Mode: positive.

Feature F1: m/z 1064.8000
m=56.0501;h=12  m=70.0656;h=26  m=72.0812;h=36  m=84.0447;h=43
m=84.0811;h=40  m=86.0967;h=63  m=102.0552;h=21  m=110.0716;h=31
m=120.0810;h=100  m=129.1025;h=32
Low-mass fragments fit 129.1025 C6H13N2O+, 120.0810 C8H10N+, 110.0716 C5H8N3+, 102.0552 C4H8NO2+, 86.0967 C5H12N+, 84.0811 C5H10N+, 84.0447 C4H6NO+, 72.0812 C4H10N+, 70.0656 C4H8N+, 56.0501 C3H6N+. Eluted at 5.4 min.

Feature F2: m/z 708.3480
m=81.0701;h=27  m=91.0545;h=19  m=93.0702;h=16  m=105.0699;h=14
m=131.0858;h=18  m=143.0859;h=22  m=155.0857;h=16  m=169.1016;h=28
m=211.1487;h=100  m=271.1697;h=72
Ion C32H54NO16+, likely [M+NH4]+ of C32H50O16; structure open. Confidence 0.84. Eluted at 5.5 min.
Peak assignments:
81.0701 C6H9+
91.0545 C7H7+
93.0702 C7H9+
105.0699 C8H9+
131.0858 C10H11+
143.0859 C11H11+
155.0857 C12H11+
169.1016 C13H13+
211.1487 C16H19+
271.1697 C18H23O2+

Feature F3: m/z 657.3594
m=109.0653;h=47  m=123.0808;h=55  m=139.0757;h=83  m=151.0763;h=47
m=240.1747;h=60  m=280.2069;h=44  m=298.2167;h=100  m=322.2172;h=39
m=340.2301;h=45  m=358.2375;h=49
Low-mass fragments fit 151.0763 C9H11O2+, 123.0808 C8H11O+, 109.0653 C7H9O+. Formula candidates: C32H53N2O12+ (94% of fragment height). Eluted at 5.7 min.

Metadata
Species: Mus musculus
Acquired on: Q Exactive
Preparation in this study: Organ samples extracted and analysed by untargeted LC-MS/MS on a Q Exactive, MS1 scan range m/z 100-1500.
Sex: female
Material: brain
Project: ABX 3D Mouse Plates 22-28
